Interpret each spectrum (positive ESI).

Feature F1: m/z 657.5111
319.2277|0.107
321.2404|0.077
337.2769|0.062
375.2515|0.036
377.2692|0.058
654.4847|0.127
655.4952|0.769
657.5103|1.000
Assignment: Assigned ions: 321.2404 C18H34NaO3+, 319.2277 C20H31O3+. Ion formula C39H70NaO6+; adduct and structure open. Retention 10.7 min.

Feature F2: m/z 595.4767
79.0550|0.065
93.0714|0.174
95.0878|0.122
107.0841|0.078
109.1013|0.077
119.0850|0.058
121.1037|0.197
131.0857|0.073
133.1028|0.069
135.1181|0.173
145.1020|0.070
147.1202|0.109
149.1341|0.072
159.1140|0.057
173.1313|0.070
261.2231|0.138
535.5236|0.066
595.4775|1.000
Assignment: Low-mass fragments fit 145.1020 C11H13+, 135.1181 C10H15+, 131.0857 C10H11+, 109.1013 C8H13+, 79.0550 C6H7+. Retention 10.9 min.

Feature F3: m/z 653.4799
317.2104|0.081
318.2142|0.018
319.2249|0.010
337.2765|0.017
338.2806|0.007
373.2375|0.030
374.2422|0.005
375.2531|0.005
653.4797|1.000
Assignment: Best ion formula, uncertain: C39H66NaO6+. Retention 10.5 min.

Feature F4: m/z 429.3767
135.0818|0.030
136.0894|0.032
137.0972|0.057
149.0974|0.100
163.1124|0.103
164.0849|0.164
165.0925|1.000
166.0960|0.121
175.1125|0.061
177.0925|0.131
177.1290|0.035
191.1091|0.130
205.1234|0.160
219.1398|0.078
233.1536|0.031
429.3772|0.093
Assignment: Ion C29H49O2+, likely [M+H]+ of C29H48O2; structure open. Retention 11.1 min.

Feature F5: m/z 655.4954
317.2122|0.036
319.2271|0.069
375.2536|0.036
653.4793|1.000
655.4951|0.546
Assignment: Ion formula C39H68NaO6+; adduct and structure open. Retention 10.5 min.

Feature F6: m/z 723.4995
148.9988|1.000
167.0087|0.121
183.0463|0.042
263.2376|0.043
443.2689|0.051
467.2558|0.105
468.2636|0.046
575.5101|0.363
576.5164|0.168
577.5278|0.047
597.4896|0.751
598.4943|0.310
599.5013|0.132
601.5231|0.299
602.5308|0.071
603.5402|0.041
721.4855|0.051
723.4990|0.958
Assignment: [M+Na]+ of C39H73O8P; a weak lead is CCCCCC=CCC=CCCCCCCCC(=O)OCC(COP(=O)(O)OCC)OC(=O)CCCCCCCCCCCCCCC or something close to it. Likely class: Glycerophospholipids. Retention 11.1 min.
Ranked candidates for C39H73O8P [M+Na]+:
- 1-palmitoyl-2-linoleoyl-glycero-3-phosphoethanol, CCCCCC=CCC=CCCCCCCCC(=O)OC(COC(=O)CCCCCCCCCCCCCCC)COP(=O)(O)OCC 0.30
- CCCCCC=CCC=CCCCCCCCC(=O)OCC(COP(=O)(O)OCC)OC(=O)CCCCCCCCCCCCCCC 0.20
- CCCCCC=CCC=CCCCCCCCC(=O)OC(COC(=O)C(C)CCCCCCCCCCCCC)COP(=O)(O)OCC 0.04
- other 0.46

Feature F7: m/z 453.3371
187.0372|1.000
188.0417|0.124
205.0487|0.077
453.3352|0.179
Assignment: Best ion formula, uncertain: C28H46NaO3+. Retention 10.6 min.
Ranked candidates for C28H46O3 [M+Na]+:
- Cc1c(O)cc2c(c1C=O)OC(C)(CCCC(C)CCCC(C)CCCC(C)C)CC2 0.11
- Cc1cc(O)c(C=O)c2c1OC(C)(CCCC(C)CCCC(C)CCCC(C)C)CC2 0.10
- CC(=O)c1c(O)ccc2c1OC(C)(CCCC(C)CCCC(C)CCCC(C)C)CC2 0.06
- CC(=O)c1cc2c(cc1O)OC(C)(CCCC(C)CCCC(C)CCCC(C)C)CC2 0.04
- other 0.69

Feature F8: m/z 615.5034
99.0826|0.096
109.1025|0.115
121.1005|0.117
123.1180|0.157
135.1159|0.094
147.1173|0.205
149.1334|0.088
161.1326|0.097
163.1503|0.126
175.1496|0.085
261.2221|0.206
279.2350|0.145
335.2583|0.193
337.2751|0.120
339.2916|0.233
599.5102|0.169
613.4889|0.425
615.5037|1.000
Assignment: Best ion formula, uncertain: C39H67O5+. This scan alone may not settle the call. Retention 10.9 min.

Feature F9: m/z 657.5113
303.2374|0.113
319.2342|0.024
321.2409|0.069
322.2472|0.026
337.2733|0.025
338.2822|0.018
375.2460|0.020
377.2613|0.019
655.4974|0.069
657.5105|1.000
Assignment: Best ion formula, uncertain: C39H70NaO6+. This scan alone may not settle the call. Retention 11.1 min.

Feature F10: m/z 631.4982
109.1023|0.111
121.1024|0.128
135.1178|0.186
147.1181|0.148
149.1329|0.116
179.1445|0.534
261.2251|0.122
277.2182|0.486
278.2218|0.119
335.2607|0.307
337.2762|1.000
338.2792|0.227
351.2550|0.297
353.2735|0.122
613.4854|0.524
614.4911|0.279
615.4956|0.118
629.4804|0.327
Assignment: Best ion formula, uncertain: C39H67O6+. Retention 10.5 min.

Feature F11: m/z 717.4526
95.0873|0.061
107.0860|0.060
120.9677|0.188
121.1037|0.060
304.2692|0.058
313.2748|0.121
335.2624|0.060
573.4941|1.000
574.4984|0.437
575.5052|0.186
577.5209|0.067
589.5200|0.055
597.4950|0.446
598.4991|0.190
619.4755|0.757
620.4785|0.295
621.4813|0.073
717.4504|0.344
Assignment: Precursor loses H3PO4 to 619.4755. Low-mass fragments fit 107.0860 C8H11+. Retention 11.4 min.

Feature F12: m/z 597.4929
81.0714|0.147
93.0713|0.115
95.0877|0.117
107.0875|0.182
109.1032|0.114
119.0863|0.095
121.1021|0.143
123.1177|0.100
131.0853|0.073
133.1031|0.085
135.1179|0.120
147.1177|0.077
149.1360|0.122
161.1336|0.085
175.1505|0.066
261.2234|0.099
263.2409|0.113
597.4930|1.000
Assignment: Low-mass fragments fit 161.1336 C12H17+, 135.1179 C10H15+, 123.1177 C9H15+, 121.1021 C9H13+, 119.0863 C9H11+. Retention 11.2 min.

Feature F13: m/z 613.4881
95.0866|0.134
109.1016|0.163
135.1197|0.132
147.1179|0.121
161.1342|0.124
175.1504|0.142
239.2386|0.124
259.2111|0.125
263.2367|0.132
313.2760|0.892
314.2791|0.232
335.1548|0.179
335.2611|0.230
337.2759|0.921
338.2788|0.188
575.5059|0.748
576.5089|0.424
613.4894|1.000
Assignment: Low-mass fragments fit 147.1179 C11H15+, 109.1016 C8H13+, 95.0866 C7H11+. Retention 11.0 min.

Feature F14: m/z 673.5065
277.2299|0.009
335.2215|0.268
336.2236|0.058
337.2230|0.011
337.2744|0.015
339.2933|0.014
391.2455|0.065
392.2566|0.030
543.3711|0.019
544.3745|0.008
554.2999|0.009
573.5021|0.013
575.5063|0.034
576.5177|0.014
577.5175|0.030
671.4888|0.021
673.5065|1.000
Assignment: Assigned ions: 575.5063 C37H67O4+, 391.2455 C21H36NaO5+. Ion C39H70NaO7+, likely [M+Na]+ of C39H70O7; structure open. Retention 10.6 min.

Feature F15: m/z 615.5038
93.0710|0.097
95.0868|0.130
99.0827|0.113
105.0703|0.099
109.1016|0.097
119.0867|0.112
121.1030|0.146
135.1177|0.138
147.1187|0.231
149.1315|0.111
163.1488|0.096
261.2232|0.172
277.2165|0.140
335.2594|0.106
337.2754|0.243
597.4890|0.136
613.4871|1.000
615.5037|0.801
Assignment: Low-mass fragments fit 135.1177 C10H15+, 119.0867 C9H11+, 105.0703 C8H9+, 95.0868 C7H11+, 93.0710 C7H9+. Retention 10.5 min.

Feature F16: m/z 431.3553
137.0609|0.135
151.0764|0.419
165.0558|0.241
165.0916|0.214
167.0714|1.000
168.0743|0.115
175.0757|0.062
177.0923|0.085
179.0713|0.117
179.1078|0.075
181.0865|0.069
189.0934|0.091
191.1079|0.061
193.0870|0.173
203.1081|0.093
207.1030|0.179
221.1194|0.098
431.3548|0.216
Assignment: Best ion formula, uncertain: C28H47O3+. This scan alone may not settle the call. Retention 10.7 min.
Ranked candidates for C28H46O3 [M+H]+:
- CC1=C(C)C2=C(CCC(C)(CCCC(C)CCCC(C)CCCC(C)C)O2)C(=O)C1=O 0.06
- CC(=CCC1=C(O)C(C)=C(C)C(=O)C1=O)CCCC(C)CCCC(C)CCCC(C)C 0.03
- Cc1c(O)cc2c(c1C)OC(C)(CCCC(C)CCCC(C)CCCC(C)C)CC2=O 0.03
- other 0.88

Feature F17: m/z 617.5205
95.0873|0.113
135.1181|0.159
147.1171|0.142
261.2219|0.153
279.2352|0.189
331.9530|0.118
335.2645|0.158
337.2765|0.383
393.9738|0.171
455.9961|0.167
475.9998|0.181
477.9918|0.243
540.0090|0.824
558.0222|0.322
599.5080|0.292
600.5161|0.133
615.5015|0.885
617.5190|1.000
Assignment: Low-mass fragments fit 147.1171 C11H15+, 135.1181 C10H15+. Retention 10.8 min.

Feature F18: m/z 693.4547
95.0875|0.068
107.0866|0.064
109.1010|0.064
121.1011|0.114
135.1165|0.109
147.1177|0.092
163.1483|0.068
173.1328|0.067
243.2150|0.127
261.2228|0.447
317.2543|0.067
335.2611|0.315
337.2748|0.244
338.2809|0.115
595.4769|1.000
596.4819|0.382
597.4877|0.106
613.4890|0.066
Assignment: Precursor loses H3PO4 to 595.4769. Fragment formulas: 595.4769 C39H63O4+, 335.2611 C21H35O3+, 261.2228 C18H29O+. Likely the lipid PA 36:6 (C39H65O8P, [M+H]+). Retention 10.5 min.

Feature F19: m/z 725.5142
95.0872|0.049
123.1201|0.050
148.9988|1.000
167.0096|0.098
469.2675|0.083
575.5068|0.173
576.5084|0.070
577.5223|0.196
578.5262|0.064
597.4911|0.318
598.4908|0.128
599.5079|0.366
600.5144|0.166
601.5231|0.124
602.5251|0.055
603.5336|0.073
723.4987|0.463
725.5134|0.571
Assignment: Ion C39H75NaO8P+, likely [M+Na]+ of C39H75O8P; structure open. Retention 11.4 min.

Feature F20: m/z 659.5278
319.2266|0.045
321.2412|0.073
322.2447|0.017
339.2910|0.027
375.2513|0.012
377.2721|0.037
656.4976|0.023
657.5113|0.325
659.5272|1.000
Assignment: Ion formula C39H72NaO6+; adduct and structure open. Retention 11.0 min.

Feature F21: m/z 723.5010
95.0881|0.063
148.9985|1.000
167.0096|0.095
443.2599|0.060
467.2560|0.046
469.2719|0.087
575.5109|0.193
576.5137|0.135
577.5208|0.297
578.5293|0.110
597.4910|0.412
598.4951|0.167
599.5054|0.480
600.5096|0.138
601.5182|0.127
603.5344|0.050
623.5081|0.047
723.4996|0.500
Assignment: Best ion formula, uncertain: C41H72O8P+. This spectrum alone may not be enough to confirm it. Retention 11.4 min.
Ranked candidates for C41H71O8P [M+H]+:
- CCC=CCC=CCC=CCCCCCCCC(=O)OC(COC(=O)CCCCCCCC=CCC=CCCCCC)COP(=O)(O)OCC 0.15
- other 0.85

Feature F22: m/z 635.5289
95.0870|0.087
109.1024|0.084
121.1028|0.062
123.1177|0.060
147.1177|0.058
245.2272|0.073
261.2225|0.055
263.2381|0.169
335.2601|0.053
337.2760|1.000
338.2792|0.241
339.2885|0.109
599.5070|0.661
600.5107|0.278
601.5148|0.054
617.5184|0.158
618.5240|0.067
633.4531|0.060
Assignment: Precursor loses H2O to 617.5184, 2 H2O to 599.5070. Peaks explained: 617.5184 C39H69O5+, 599.5070 C39H67O4+, 339.2885 C21H39O3+, 337.2760 C21H37O3+, 263.2381 C18H31O+, 109.1024 C8H13+. Best ion formula, uncertain: C39H71O6+. Retention 10.6 min.

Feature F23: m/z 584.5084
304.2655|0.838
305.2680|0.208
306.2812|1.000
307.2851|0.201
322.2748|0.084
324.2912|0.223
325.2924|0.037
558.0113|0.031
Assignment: Fragment formulas: 324.2912 C20H38NO2+, 322.2748 C20H36NO2+, 306.2812 C20H36NO+, 304.2655 C20H34NO+. Ion C38H66NO3+, likely [M+H]+ of C38H65NO3; structure open. Likely class: Fatty Acyls. Retention 11.0 min.
Ranked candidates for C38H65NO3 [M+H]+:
- CCC=CCC=CCC=CCCCCCCCC(=O)NCCOC(=O)CCCCCCCC=CCC=CCCCCC (in silico) 0.11
- other 0.89

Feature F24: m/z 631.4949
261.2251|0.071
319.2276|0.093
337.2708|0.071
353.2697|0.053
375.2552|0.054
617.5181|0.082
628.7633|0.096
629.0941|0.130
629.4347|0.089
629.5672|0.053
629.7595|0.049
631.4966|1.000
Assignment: Best ion formula, uncertain: C37H68NaO6+. Retention 11.2 min.

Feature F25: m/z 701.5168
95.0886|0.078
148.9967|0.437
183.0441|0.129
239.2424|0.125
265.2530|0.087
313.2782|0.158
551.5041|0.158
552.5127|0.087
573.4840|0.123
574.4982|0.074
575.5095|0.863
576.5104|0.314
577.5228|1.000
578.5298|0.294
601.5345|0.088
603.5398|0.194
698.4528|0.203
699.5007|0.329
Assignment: Precursor loses H3PO4 to 603.5398. Main product ions: 603.5398 C39H71O4+, 577.5228 C37H69O4+, 551.5041 C35H67O4+. [M+H]+ of C39H73O8P; a weak lead is CCCCCC=CCC=CCCCCCCCC(=O)OCC(COP(=O)(O)OCC)OC(=O)CCCCCCCCCCCCCCC or something close to it. Likely class: Glycerophospholipids. Retention 11.5 min.
Ranked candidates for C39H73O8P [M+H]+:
- 1-palmitoyl-2-linoleoyl-glycero-3-phosphoethanol, CCCCCC=CCC=CCCCCCCCC(=O)OC(COC(=O)CCCCCCCCCCCCCCC)COP(=O)(O)OCC 0.30
- CCCCCC=CCC=CCCCCCCCC(=O)OCC(COP(=O)(O)OCC)OC(=O)CCCCCCCCCCCCCCC 0.14
- other 0.56

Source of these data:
Source given for the study: food metagenome
Instrument: maXis
Study design: Global FoodOmics survey of grain, nut, seed and legume foods, each extracted with ethanol and profiled by untargeted LC-MS/MS. The runs compare food types; no intervention is applied.
Preparation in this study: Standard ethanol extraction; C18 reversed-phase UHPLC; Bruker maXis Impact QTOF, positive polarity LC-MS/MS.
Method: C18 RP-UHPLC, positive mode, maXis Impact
Extract: ethanol
Title: GFOP - Food - Plate11 grain nut
MassIVE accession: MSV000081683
